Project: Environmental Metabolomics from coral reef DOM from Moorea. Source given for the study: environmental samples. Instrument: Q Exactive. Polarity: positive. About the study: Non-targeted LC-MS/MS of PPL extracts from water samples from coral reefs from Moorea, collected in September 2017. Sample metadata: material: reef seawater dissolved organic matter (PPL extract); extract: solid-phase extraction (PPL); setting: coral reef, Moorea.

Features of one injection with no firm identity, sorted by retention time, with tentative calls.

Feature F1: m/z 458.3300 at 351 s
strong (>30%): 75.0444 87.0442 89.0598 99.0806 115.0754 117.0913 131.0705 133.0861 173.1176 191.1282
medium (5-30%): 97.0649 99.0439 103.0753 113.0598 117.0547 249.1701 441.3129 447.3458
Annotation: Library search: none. Formula: undetermined. Fragments with one fitting formula: 173.1176 C9H17O3+, 133.0861 C6H13O3+, 131.0705 C6H11O3+, 117.0913 C6H13O2+, 117.0547 C5H9O3+, 115.0754 C6H11O2+, 113.0598 C6H9O2+, 103.0753 C5H11O2+, 99.0806 C6H11O+, 99.0439 C5H7O2+, 97.0649 C6H9O+, 89.0598 C4H9O2+, 87.0442 C4H7O2+, 75.0444 C3H7O2+.

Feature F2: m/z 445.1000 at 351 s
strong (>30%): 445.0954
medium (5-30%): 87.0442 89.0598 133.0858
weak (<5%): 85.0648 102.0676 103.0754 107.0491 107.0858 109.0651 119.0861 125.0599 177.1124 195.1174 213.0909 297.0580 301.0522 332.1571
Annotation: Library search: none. Ranked ion formulas (unconfirmed): C20H21N4O4S2+ (score 0.28, explains 93%). Fragments with one fitting formula: 133.0858 C6H13O3+, 125.0599 C7H9O2+, 119.0861 C9H11+, 109.0651 C7H9O+, 107.0858 C8H11+, 107.0491 C7H7O+, 103.0754 C5H11O2+, 89.0598 C4H9O2+, 87.0442 C4H7O2+, 85.0648 C5H9O+.

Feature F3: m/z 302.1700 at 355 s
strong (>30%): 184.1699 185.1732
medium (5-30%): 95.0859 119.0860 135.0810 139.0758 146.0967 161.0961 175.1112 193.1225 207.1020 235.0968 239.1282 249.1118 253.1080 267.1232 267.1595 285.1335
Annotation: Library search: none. Formula: undetermined. Fragments with one fitting formula: 146.0967 C10H12N+, 139.0758 C8H11O2+, 135.0810 C9H11O+, 119.0860 C9H11+, 95.0859 C7H11+.

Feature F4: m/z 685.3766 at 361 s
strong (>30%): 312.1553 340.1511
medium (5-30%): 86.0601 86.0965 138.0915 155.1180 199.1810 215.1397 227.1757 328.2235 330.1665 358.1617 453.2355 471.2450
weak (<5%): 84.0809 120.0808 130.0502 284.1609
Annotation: Best ion formula, uncertain: C31H53N6O11+. (p = 0.57).
Peak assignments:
m/z 84.0809 C5H10N+
m/z 86.0601 C4H8NO+
m/z 86.0965 C5H12N+
m/z 120.0808 C8H10N+
m/z 130.0502 C5H8NO3+
m/z 138.0915 C8H12NO+
m/z 155.1180 C8H15N2O+
m/z 199.1810 C11H23N2O+
m/z 215.1397 C10H19N2O3+
m/z 227.1757 C12H23N2O2+
m/z 284.1609 C13H22N3O4+
m/z 312.1553 C14H22N3O5+
m/z 328.2235 C16H30N3O4+
m/z 330.1665 C14H24N3O6+
m/z 340.1511 C15H22N3O6+
m/z 358.1617 C15H24N3O7+
m/z 453.2355 C21H33N4O7+
m/z 471.2450 C21H35N4O8+

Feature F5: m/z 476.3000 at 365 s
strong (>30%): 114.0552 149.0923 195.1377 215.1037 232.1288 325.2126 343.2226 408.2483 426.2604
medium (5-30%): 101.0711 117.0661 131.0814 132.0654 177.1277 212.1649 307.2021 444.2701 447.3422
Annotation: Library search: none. Formula: undetermined. Fragments with one fitting formula: 149.0923 C5H13N2O3+, 132.0654 C5H10NO3+, 131.0814 C5H11N2O2+, 117.0661 C4H9N2O2+, 114.0552 C5H8NO2+, 101.0711 C4H9N2O+.

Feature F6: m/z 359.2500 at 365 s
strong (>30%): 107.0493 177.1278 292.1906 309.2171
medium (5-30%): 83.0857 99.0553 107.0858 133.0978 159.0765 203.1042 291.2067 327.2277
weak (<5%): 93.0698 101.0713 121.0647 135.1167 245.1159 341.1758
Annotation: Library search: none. Formula: undetermined. Fragments with one fitting formula: 159.0765 C6H11N2O3+, 133.0978 C5H13N2O2+, 107.0858 C8H11+, 107.0493 C7H7O+, 99.0553 C4H7N2O+, 83.0857 C6H11+.

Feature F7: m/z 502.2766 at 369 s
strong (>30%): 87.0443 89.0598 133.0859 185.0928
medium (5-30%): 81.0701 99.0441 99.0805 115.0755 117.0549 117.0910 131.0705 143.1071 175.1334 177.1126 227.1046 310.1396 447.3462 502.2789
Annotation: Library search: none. Ranked ion formulas (unconfirmed): C23H40N3O9+ (score 0.21, explains 92%). Fragments with one fitting formula: 143.1071 C8H15O2+, 133.0859 C6H13O3+, 131.0705 C6H11O3+, 117.0910 C6H13O2+, 117.0549 C5H9O3+, 115.0755 C6H11O2+, 99.0805 C6H11O+, 99.0441 C5H7O2+, 89.0598 C4H9O2+, 87.0443 C4H7O2+, 81.0701 C6H9+.

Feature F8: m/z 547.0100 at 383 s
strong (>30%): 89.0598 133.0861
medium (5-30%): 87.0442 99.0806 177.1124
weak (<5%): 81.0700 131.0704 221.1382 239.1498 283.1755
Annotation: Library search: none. Formula: undetermined. Fragments with one fitting formula: 133.0861 C6H13O3+, 99.0806 C6H11O+, 89.0598 C4H9O2+, 87.0442 C4H7O2+.

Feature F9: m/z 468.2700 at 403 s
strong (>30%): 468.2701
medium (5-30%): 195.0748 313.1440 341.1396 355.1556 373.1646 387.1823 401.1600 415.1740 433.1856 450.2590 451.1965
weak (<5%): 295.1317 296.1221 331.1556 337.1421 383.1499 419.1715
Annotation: Best ion formula, uncertain: C21H39N3NaO7+. This ion alone may not settle the call.

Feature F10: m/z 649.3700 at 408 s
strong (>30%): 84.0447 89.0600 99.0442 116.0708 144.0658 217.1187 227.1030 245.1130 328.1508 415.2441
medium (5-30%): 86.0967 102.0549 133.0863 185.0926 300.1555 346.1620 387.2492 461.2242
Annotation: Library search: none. Formula: undetermined. Fragments with one fitting formula: 144.0658 C6H10NO3+, 133.0863 C6H13O3+, 116.0708 C5H10NO2+, 102.0549 C4H8NO2+, 99.0442 C5H7O2+, 89.0600 C4H9O2+, 86.0967 C5H12N+, 84.0447 C4H6NO+.

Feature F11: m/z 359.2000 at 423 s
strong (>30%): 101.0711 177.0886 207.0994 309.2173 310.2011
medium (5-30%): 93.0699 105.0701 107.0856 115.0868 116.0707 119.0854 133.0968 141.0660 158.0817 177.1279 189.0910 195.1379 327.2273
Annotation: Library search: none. Formula: undetermined. Fragments with one fitting formula: 158.0817 C7H12NO3+, 141.0660 C6H9N2O2+, 133.0968 C5H13N2O2+, 119.0854 C9H11+, 116.0707 C5H10NO2+, 115.0868 C5H11N2O+, 107.0856 C8H11+, 105.0701 C8H9+, 101.0711 C4H9N2O+, 93.0699 C7H9+.

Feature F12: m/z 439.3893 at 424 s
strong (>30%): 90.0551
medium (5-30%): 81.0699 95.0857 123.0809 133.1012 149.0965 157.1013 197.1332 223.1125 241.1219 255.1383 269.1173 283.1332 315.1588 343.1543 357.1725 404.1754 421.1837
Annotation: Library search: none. Ranked ion formulas (unconfirmed): C26H51N2O3+ (score 0.66, explains 62%). The first would be C26H50N2O3 as [M+H]+. Assuming C26H51N2O3+: fragment formulas: 197.1332 C15H17+, 157.1013 C12H13+, 149.0965 C10H13O+, 133.1012 C10H13+, 123.0809 C8H11O+, 95.0857 C7H11+, 90.0551 C3H8NO2+, 81.0699 C6H9+.

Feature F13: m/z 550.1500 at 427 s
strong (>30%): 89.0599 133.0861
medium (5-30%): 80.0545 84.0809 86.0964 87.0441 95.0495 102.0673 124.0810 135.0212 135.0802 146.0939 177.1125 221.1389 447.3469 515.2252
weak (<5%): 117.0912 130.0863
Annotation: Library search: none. Ranked ion formulas (unconfirmed): C32H24NO8+ (score 0.48, explains 71%). Fragments with one fitting formula: 135.0802 C9H11O+, 133.0861 C6H13O3+, 95.0495 C6H7O+, 89.0599 C4H9O2+, 87.0441 C4H7O2+, 86.0964 C5H12N+, 84.0809 C5H10N+.

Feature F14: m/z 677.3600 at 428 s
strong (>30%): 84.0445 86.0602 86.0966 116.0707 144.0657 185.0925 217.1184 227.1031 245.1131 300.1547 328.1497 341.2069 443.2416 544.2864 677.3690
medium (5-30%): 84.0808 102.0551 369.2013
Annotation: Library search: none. Formula: undetermined. Fragments with one fitting formula: 144.0657 C6H10NO3+, 116.0707 C5H10NO2+, 102.0551 C4H8NO2+, 86.0966 C5H12N+, 86.0602 C4H8NO+, 84.0808 C5H10N+, 84.0445 C4H6NO+.

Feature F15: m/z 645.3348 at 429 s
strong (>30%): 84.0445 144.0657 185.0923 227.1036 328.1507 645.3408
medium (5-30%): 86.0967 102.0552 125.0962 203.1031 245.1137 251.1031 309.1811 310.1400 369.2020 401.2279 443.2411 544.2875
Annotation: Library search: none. Ranked ion formulas (unconfirmed): C29H49N4O12+ (score 0.38, explains 94%). Fragments with one fitting formula: 144.0657 C6H10NO3+, 125.0962 C8H13O+, 102.0552 C4H8NO2+, 86.0967 C5H12N+, 84.0445 C4H6NO+.

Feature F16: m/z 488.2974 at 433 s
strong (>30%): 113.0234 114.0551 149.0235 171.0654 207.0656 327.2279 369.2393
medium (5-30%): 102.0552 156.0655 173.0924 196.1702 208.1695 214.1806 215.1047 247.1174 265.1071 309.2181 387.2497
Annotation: Best ion formula, uncertain: C23H42N3O8+. (p = 0.59).
Peak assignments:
m/z 102.0552 C4H8NO2+
m/z 113.0234 C5H5O3+
m/z 114.0551 C5H8NO2+
m/z 149.0235 C8H5O3+
m/z 156.0655 C7H10NO3+
m/z 171.0654 C8H11O4+
m/z 173.0924 C7H13N2O3+
m/z 196.1702 C12H22NO+
m/z 207.0656 C11H11O4+
m/z 208.1695 C13H22NO+
m/z 214.1806 C12H24NO2+
m/z 215.1047 C12H13N3O+•
m/z 247.1174 C11H19O6+
m/z 265.1071 C14H17O5+
m/z 309.2181 C17H29N2O3+
m/z 327.2279 C17H31N2O4+
m/z 369.2393 C19H33N2O5+
m/z 387.2497 C19H35N2O6+

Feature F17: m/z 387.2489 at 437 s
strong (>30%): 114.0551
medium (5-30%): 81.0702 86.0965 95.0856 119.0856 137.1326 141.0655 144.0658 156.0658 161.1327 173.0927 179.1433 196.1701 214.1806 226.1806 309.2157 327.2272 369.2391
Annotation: Best ion formula, uncertain: C19H35N2O6+. (p = 0.66).
Peak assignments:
m/z 81.0702 C6H9+
m/z 86.0965 C5H12N+
m/z 95.0856 C7H11+
m/z 114.0551 C5H8NO2+
m/z 119.0856 C9H11+
m/z 137.1326 C10H17+
m/z 141.0655 C6H9N2O2+
m/z 144.0658 C6H10NO3+
m/z 156.0658 C7H10NO3+
m/z 161.1327 C12H17+
m/z 173.0927 C7H13N2O3+
m/z 179.1433 C12H19O+
m/z 196.1701 C12H22NO+
m/z 214.1806 C12H24NO2+
m/z 226.1806 C13H24NO2+
m/z 327.2272 C17H31N2O4+ loss of C2H4O2
m/z 369.2391 C19H33N2O5+ loss of H2O

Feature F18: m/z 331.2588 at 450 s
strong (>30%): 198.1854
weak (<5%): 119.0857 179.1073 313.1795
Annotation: Likely formula C17H34N2O4 ([M+H]+, ion C17H35N2O4+). (p = 0.71).
Peak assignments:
m/z 198.1854 C12H24NO+
Ranked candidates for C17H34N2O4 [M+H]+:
0.27 CCCCCCCCCC(=O)NCCN(CCO)CCC(=O)O
0.73 something else

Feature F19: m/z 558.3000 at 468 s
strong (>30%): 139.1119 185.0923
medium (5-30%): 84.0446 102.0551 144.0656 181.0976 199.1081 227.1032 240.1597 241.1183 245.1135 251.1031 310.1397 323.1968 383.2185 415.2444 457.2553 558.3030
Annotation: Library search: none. Formula: undetermined. Fragments with one fitting formula: 144.0656 C6H10NO3+, 139.1119 C9H15O+, 102.0551 C4H8NO2+, 84.0446 C4H6NO+.

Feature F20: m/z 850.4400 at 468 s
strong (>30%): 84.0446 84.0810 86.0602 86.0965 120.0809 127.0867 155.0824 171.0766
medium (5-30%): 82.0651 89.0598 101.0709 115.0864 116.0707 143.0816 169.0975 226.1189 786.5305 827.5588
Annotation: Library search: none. Formula: undetermined. Fragments with one fitting formula: 171.0766 C7H11N2O3+, 169.0975 C8H13N2O2+, 143.0816 C6H11N2O2+, 127.0867 C6H11N2O+, 120.0809 C8H10N+, 116.0707 C5H10NO2+, 115.0864 C5H11N2O+, 101.0709 C4H9N2O+, 89.0598 C4H9O2+, 86.0965 C5H12N+, 86.0602 C4H8NO+, 84.0810 C5H10N+, 84.0446 C4H6NO+, 82.0651 C5H8N+.

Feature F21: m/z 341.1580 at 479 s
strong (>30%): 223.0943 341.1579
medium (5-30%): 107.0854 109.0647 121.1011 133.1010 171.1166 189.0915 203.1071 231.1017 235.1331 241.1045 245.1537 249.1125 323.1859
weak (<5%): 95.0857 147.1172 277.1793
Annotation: Likely formula C15H26O7 ([M+Na]+, ion C15H26NaO7+). This ion alone may not settle the call. (p = 0.82).
Peak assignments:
m/z 95.0857 C7H11+
m/z 107.0854 C8H11+
m/z 109.0647 C7H9O+
m/z 121.1011 C9H13+
m/z 133.1010 C10H13+
m/z 147.1172 C11H15+
m/z 171.1166 C13H15+
m/z 189.0915 C12H13O2+
m/z 203.1071 C13H15O2+
m/z 223.0943 C10H16NaO4+
m/z 231.1017 C14H15O3+
m/z 235.1331 C14H19O3+
m/z 241.1045 C10H18NaO5+
m/z 249.1125 C14H17O4+ loss of CH9NaO3
m/z 341.1579 precursor

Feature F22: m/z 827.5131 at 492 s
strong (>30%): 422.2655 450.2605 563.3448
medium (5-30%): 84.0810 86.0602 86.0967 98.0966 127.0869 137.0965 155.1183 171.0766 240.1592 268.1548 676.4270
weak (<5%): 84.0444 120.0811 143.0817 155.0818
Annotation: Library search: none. Formula: undetermined. Fragments with one fitting formula: 171.0766 C7H11N2O3+, 155.1183 C8H15N2O+, 137.0965 C9H13O+, 127.0869 C6H11N2O+, 98.0966 C6H12N+, 86.0967 C5H12N+, 86.0602 C4H8NO+, 84.0810 C5H10N+.

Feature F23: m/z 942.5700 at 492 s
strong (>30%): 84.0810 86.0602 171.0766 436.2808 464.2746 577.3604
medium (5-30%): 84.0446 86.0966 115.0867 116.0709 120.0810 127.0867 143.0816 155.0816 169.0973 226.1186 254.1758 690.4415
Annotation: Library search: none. Formula: undetermined. Fragments with one fitting formula: 171.0766 C7H11N2O3+, 169.0973 C8H13N2O2+, 155.0816 C7H11N2O2+, 143.0816 C6H11N2O2+, 127.0867 C6H11N2O+, 120.0810 C8H10N+, 116.0709 C5H10NO2+, 115.0867 C5H11N2O+, 86.0966 C5H12N+, 86.0602 C4H8NO+, 84.0810 C5H10N+, 84.0446 C4H6NO+.

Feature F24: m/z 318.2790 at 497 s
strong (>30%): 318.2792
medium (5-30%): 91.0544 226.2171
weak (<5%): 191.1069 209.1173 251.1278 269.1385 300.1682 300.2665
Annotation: Ion formula C21H36NO+; adduct and structure open. A better scan would help confirm this. (p = 0.98).
Peak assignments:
m/z 91.0544 C7H7+
m/z 226.2171 C14H28NO+ loss of C7H8
m/z 318.2792 precursor

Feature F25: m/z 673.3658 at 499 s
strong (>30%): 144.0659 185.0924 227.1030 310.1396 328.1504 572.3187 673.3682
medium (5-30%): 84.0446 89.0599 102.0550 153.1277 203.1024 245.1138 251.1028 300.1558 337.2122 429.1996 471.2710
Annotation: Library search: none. Ranked ion formulas (unconfirmed): C31H53N4O12+ (score 0.11, explains 100%). Fragments with one fitting formula: 153.1277 C10H17O+, 144.0659 C6H10NO3+, 102.0550 C4H8NO2+, 89.0599 C4H9O2+, 84.0446 C4H6NO+.
